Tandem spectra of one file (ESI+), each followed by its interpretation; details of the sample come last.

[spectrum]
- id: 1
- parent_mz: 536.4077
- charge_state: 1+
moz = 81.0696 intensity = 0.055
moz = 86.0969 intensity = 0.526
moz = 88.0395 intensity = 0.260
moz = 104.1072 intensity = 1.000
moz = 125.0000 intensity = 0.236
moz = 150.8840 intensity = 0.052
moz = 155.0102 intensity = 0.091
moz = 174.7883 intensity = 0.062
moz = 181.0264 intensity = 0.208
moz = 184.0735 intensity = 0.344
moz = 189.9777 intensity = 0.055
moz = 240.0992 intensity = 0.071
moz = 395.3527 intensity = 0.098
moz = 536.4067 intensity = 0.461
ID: Tentatively the lipid LPC O-20:1 (C28H58NO6P, [M+H]+). (p = 0.55). Retention 467 s.
Assigned peaks: 536.4067 precursor; 395.3527 C25H47O3+; 240.0992 C8H19NO5P+; 184.0735 C5H15NO4P+; 181.0264 C5H10O5P+; 155.0102 C3H8O5P+; 125.0000 C2H6O4P+; 104.1072 C5H14NO+; 88.0395 C3H6NO2+; 86.0969 C5H12N+; 81.0696 C6H9+

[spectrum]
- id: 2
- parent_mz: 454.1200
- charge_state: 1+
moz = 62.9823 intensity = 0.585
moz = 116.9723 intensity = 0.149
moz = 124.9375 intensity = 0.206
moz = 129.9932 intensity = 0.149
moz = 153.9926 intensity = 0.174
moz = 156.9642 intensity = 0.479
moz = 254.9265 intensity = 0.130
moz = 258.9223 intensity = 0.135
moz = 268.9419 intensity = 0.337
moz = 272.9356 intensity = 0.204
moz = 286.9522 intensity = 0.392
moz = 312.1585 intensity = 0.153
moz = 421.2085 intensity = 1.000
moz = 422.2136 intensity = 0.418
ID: Not annotated. Retention 495 s.

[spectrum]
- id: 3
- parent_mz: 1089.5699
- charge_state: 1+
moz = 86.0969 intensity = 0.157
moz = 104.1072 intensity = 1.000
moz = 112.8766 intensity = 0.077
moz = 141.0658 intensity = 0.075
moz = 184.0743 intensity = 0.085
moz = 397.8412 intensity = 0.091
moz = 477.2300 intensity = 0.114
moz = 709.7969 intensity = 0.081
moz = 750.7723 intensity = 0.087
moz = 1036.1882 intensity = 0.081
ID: Low-mass fragments fit 141.0658 C6H9N2O2+, 104.1072 C5H14NO+, 86.0969 C5H12N+. Possible markers: 104.1072 (choline). Retention 416 s.

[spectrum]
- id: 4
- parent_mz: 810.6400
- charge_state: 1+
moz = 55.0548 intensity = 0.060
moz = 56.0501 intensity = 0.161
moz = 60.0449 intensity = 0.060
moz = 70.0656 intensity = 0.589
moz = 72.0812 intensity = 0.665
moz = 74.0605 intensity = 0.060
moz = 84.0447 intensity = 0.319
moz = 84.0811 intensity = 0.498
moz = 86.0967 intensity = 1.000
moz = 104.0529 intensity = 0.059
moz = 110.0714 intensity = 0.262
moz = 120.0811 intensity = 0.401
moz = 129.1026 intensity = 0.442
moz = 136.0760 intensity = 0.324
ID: Low-mass fragments fit 136.0760 C8H10NO+, 129.1026 C6H13N2O+, 120.0811 C8H10N+, 110.0714 C5H8N3+, 86.0967 C5H12N+, 84.0811 C5H10N+, 84.0447 C4H6NO+, 74.0605 C3H8NO+, 72.0812 C4H10N+, 70.0656 C4H8N+, 60.0449 C2H6NO+, 56.0501 C3H6N+, 55.0548 C4H7+. Possible markers: 136.0760 (tyrosine immonium), 120.0811 (phenylalanine immonium), 110.0714 (histidine immonium). Retention 352 s.

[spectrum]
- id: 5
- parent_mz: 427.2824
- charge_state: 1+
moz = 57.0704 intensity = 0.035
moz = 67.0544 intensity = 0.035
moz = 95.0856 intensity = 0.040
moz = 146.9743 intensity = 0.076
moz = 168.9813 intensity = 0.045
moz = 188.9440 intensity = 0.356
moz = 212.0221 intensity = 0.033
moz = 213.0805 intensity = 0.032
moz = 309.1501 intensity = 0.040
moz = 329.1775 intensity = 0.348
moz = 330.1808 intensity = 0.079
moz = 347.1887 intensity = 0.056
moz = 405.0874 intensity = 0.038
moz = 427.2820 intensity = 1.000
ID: Composition C25H40NaO4+; not identified further. This ion alone may not settle the call. Retention 457 s.

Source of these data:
Source: Mus musculus
Acquired on: Q Exactive
Extract: methanol-water (1:1)
Method: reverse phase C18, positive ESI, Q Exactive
Study: ABX 3D Mouse Plates 1-16
